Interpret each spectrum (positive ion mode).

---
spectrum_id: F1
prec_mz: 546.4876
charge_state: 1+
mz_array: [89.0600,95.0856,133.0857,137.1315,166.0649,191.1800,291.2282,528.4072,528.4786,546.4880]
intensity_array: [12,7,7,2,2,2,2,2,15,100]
label: [null,"C7H11+",null,"C10H17+",null,"C14H23+",null,null,"C35H62NO2+ (H2O lost)","C35H64NO3+ (precursor)"]
Call: Best ion formula, uncertain: C35H64NO3+. tR 5.4 min.

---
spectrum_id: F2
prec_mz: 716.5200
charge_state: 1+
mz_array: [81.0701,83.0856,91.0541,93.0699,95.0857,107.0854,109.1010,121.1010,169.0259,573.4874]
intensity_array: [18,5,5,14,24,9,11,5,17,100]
label: ["C6H9+","C6H11+","C7H7+","C7H9+","C7H11+","C8H11+","C8H13+","C9H13+","C4H10O5P+","C37H65O4+"]
Call: C39H75NO8P+; most likely C39H71O8P as [M+NH4]+. No structure assigned. tR 6.1 min.
Ranked candidates for C39H71O8P [M+NH4]+: CCC=CCC=CCC=CCCCCCCCC(=O)OC(COC(=O)CCCCCCCCCCCCCCC)COP(=O)(O)OCC: 0.30; CCC=CCC=CCC=CCCCCCCCCCC(=O)OC(COC(=O)CCCCCCCCCCCCC)COP(=O)(O)OCC: 0.05; CCC=CCC=CCC=CCCCCCCCC(=O)OCC(COP(=O)(O)OCC)OC(=O)CCCCCCCCCCCCCCC (in silico): 0.04; other: 0.61

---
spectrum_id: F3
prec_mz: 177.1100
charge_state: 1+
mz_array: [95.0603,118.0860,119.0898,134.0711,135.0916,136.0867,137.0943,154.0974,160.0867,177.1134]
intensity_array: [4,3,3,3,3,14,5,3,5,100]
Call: By mass alone: 118.0860 C5H12NO2+, 95.0603 C5H7N2+. Formula: undetermined. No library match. tR 7.7 min.

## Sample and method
Mass spectrometer: Q Exactive
Sample: run type: blank
Dataset: Fractions Pseudomonas
